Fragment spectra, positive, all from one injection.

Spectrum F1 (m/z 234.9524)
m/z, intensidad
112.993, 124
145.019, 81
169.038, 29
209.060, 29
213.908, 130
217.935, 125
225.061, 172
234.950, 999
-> Likely inorganic or metal-containing ion. This scan alone may not settle the call. tR 1.5 min.

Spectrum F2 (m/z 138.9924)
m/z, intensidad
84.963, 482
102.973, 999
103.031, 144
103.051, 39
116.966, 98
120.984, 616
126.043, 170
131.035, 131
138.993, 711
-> Likely inorganic or metal-containing ion. tR 1.6 min.

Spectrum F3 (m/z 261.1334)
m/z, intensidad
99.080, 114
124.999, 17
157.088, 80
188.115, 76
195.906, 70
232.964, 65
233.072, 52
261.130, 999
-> Best ion formula, uncertain: C10H22NaO6+. This ion alone may not settle the call. tR 1.3 min.

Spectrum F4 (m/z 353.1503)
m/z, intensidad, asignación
191.060, 65, C13H7N2+
209.068, 123, 
219.055, 363, 
220.054, 97, 
237.064, 999, C14H9N2O2+
238.069, 72, 
307.107, 168, C18H15N2O3+
307.139, 213, 
308.145, 77, 
353.153, 74, precursor
-> Best ion formula, uncertain: C20H21N2O4+. tR 0.9 min.

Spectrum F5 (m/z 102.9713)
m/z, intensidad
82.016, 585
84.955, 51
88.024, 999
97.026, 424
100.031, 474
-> Likely inorganic or metal-containing ion. This scan alone may not settle the call. tR 1.8 min.

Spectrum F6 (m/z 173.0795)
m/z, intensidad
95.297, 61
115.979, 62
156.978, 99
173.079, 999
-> Best ion formula, uncertain: C6H14NaO4+. This ion alone may not settle the call. tR 1.1 min.

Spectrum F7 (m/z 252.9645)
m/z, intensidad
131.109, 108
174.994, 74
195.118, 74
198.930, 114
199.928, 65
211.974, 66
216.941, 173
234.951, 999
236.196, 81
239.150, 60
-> Likely inorganic or metal-containing ion. tR 1.7 min.

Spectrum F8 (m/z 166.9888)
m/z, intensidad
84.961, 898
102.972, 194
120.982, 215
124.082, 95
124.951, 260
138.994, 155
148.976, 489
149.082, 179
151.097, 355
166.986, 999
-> Likely inorganic or metal-containing ion. tR 1.1 min.

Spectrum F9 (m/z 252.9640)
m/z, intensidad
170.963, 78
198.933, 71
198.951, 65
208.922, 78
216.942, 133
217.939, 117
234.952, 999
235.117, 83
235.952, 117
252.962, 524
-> Likely inorganic or metal-containing ion. tR 1.0 min.

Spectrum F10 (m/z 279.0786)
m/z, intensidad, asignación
171.017, 158, 
191.063, 170, C13H7N2+
209.072, 561, C13H9N2O+
233.071, 203, C15H9N2O+
237.064, 579, C14H9N2O2+
250.941, 160, 
251.080, 999, C15H11N2O2+
252.094, 211, 
269.911, 211, 
279.080, 483, 
-> Best ion formula, uncertain: C16H11N2O3+. This scan alone may not settle the call. tR 1.0 min.

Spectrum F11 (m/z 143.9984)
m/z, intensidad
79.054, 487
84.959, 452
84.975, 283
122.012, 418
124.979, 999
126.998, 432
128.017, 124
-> Likely inorganic or metal-containing ion. This scan alone may not settle the call. tR 1.1 min.

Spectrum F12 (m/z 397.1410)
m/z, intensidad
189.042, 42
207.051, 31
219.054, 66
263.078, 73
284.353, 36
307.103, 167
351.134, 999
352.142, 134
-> Mass differences fit CH2O2 to 351.134. Tentative formulas, best first: C18H25N2O6S+, score 0.10. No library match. tR 1.9 min.

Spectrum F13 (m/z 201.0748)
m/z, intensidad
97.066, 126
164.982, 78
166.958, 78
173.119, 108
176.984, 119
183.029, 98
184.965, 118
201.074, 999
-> Likely inorganic or metal-containing ion. This scan alone may not settle the call. tR 1.1 min.

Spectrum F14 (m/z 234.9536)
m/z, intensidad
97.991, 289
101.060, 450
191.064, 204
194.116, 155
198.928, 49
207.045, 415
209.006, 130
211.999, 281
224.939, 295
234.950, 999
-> Likely inorganic or metal-containing ion. This scan alone may not settle the call. tR 1.8 min.

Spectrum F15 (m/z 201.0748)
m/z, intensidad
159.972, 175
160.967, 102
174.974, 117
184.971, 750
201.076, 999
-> Likely inorganic or metal-containing ion. This scan alone may not settle the call. tR 1.6 min.

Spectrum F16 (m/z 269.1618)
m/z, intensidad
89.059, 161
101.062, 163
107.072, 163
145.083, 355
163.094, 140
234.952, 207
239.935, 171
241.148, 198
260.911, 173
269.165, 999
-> By mass alone: 101.062 C5H9O2+, 89.059 C4H9O2+. Commonly read as 89.059 (polyethylene glycol unit), though other structures fit. No formula scored well. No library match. tR 1.8 min.

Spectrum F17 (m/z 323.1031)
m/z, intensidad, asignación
189.043, 86, 
207.056, 80, C13H7N2O+
225.065, 113, C13H9N2O2+
233.068, 158, 
251.079, 142, 
275.078, 105, 
277.098, 999, C17H13N2O2+
278.099, 130, 
295.113, 77, 
323.102, 344, precursor
-> Best ion formula, uncertain: C18H15N2O4+. This scan alone may not settle the call. tR 1.5 min.

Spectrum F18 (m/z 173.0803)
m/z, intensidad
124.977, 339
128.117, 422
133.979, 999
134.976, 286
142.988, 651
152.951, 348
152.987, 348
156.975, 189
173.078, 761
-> Best ion formula, uncertain: C6H14NaO4+. This ion alone may not settle the call. Some main peaks are unassigned, so the spectrum may be mixed. tR 1.7 min.

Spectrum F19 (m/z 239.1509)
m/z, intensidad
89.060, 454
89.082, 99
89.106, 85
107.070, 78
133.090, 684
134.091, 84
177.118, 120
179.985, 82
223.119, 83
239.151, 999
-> The ion is C10H23O6+. This scan alone may not settle the call. tR 1.4 min.

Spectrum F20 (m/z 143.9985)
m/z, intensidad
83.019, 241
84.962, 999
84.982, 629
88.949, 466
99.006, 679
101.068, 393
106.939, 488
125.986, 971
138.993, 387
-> Best ion formula, uncertain: C3H8Cl2NO+. This scan alone may not settle the call. Some main peaks are unassigned, so the spectrum may be mixed. tR 1.9 min.

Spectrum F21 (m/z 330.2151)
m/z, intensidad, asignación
89.060, 66, C4H9O2+
133.087, 290, C6H13O3+
145.087, 95, C7H13O3+
151.102, 54, 
195.127, 62, 
249.131, 58, C11H21O6+
251.151, 70, C11H23O6+
312.932, 82, 
313.184, 999, C13H29O8+
314.191, 92, 
-> Best ion formula, uncertain: C13H32NO8+. This ion alone may not settle the call. tR 1.9 min.

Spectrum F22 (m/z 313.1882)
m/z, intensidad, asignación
101.059, 154, C5H9O2+
107.071, 99, C4H11O3+
133.087, 196, C6H13O3+
145.086, 188, C7H13O3+
151.095, 102, 
163.094, 57, 
189.124, 54, 
195.126, 61, 
207.124, 69, C9H19O5+
313.185, 999, precursor
-> Likely formula C13H28O8 ([M+H]+, ion C13H29O8+). This scan alone may not settle the call. tR 2.0 min.
Possible structures for C13H28O8 [M+H]+ (probability): OCCOCCOCCOCC(O)COCCOCCO (in silico): 0.09; pentaerythritol ethoxylate (3/4 EO/OH), OCCOCC(COCCO)(COCCO)COCCO: 0.05; OCCOCCOCCOCCOCC(O)COCCO (in silico): 0.03; not listed: 0.83

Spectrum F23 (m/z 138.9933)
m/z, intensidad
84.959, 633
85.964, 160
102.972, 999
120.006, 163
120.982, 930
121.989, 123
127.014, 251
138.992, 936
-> Probably not a sample metabolite as such: calcium adduct ion, CaCH7O5+. tR 1.1 min.

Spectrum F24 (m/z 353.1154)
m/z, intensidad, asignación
207.058, 75, 
207.863, 72, 
219.052, 60, 
237.063, 90, 
263.082, 278, C16H11N2O2+
281.089, 139, C16H13N2O3+
292.929, 53, 
307.105, 999, C18H15N2O3+
308.116, 131, 
353.114, 90, precursor
-> Best ion formula, uncertain: C19H17N2O5+. This scan alone may not settle the call. tR 1.5 min.

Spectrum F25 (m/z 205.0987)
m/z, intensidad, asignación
118.071, 56, 
142.065, 42, C10H8N+
146.062, 322, C9H8NO+
147.069, 51, 
161.105, 47, 
170.006, 46, 
170.060, 39, 
170.965, 40, 
188.071, 999, C11H10NO2+
205.098, 356, precursor
-> Likely Tryptophan, NC(Cc1c[nH]c2ccccc12)C(=O)O (C11H12N2O2, [M+H]+). This scan alone may not settle the call. tR 1.3 min.
Possible structures for C11H12N2O2 [M+H]+ (probability): Tryptophan, NC(Cc1c[nH]c2ccccc12)C(=O)O: 0.79; not listed: 0.21

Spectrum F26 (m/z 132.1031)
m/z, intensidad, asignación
86.095, 595, C5H12N+
113.962, 149, 
132.103, 999, precursor
-> Likely formula C6H13NO2 ([M+H]+, ion C6H14NO2+). This scan alone may not settle the call. tR 1.7 min.
Possible structures for C6H13NO2 [M+H]+ (probability): Isoleucine, CCC(C)C(N)C(=O)O: 0.24; Leucine, CC(C)CC(N)C(=O)O: 0.04; not listed: 0.72

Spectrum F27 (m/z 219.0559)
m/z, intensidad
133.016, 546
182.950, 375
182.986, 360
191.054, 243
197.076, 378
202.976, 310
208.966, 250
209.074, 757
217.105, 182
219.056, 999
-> Probably not a sample metabolite as such: calcium adduct ion, CaC7H15O5+. This scan alone may not settle the call. tR 1.1 min.

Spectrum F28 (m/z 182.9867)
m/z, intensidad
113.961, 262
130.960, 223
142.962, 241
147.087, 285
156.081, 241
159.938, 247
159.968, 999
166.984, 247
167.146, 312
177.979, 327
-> Best ion formula, uncertain: C9H4NaOS+. This scan alone may not settle the call. Some main peaks are unassigned, so the spectrum may be mixed. tR 1.3 min.

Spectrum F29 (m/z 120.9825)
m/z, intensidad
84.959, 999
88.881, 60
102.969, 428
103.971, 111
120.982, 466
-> Likely inorganic or metal-containing ion. This scan alone may not settle the call. tR 1.6 min.

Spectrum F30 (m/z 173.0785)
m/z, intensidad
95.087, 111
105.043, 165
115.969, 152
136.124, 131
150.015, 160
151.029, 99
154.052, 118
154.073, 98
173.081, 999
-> Best ion formula, uncertain: C6H14NaO4+. This ion alone may not settle the call. tR 1.0 min.

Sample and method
Organism or sample type: Homo sapiens
Mass spectrometer: maXis
Sample: material: facial skin swab; extract: ethanol-water 1:1; method: C18 reverse phase, ESI positive, maXis; clinical group: healthy
Project: Shiseido skin samples
Accession: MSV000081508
